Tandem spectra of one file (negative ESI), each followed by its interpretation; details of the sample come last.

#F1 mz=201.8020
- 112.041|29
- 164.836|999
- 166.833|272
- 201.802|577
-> Likely inorganic or metal-containing ion. A better scan would help confirm this. RT 2.4 min. CE 57.

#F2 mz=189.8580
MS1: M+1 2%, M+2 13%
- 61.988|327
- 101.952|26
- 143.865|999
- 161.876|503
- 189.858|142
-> Likely inorganic or metal-containing ion. A better scan would help confirm this. RT 2.4 min. CE 57.

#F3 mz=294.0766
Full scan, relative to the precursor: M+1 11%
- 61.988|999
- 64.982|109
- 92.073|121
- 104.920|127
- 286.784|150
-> Ion formula probably C9H16N3O6S-. A better scan would help confirm this. RT 2.4 min. CE 57.
Peak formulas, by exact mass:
- m/z 92.073 C3H10NO2-

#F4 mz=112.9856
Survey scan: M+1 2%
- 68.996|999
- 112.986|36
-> [M-H]- of C2HF3O2; best candidate, uncertain: Trifluoroacetic acid, O=C(O)C(F)(F)F. A better scan would help confirm this. RT 2.4 min. CE 57.
Structure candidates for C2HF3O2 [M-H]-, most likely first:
- Trifluoroacetic acid, O=C(O)C(F)(F)F: 0.54
- 2,2-difluoro-2-hydroxyacetyl fluoride, O=C(F)C(O)(F)F: 0.07
- difluoromethyl carbonofluoridate, O=C(F)OC(F)F: 0.03
- none of these: 0.36
Peak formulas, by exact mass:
- m/z 112.986 C2F3O2- (precursor)
- m/z 68.996 CF3- (CO2 lost)

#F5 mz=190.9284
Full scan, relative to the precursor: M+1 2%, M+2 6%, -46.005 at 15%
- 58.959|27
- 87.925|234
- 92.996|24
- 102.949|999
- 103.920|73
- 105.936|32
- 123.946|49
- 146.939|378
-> Likely inorganic or metal-containing ion. RT 2.4 min. CE 57.

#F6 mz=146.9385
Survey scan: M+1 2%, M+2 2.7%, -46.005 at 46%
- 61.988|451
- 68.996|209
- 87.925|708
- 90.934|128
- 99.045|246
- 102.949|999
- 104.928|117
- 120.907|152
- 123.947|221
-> Reads as iron adduct ion (FeC2H3O4-). RT 2.4 min. CE 57.

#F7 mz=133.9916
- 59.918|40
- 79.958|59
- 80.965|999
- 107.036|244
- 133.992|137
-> [M-H]- of C3H5NO3S, probably 2-cyanoethanesulfonic acid, N#CCCS(=O)(=O)O. Class: Organic sulfonic acids and derivatives. RT 2.5 min. CE 57.
Structure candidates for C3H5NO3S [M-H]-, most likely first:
- 2-cyanoethanesulfonic acid, N#CCCS(=O)(=O)O: 0.78
- none of these: 0.22
Peak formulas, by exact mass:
- m/z 133.992 C3H4NO3S- (precursor)
- m/z 80.965 HO3S- (C3H3N lost)

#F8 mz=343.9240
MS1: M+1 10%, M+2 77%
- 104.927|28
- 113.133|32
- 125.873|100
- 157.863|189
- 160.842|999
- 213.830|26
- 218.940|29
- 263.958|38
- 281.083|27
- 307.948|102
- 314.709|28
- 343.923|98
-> Likely inorganic or metal-containing ion. RT 2.5 min. CE 57.

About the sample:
Organism or sample type: Homo sapiens; Rickettsia parkeri
Acquired on: Thermo Q Exactive HF hybrid Orbitrap
Time: 4 days
Treatment: Rickettsia parkeri infection
Strain: A549
Material: A549 cells
Sample: genotype: Rickettsia parkeri & human
Title: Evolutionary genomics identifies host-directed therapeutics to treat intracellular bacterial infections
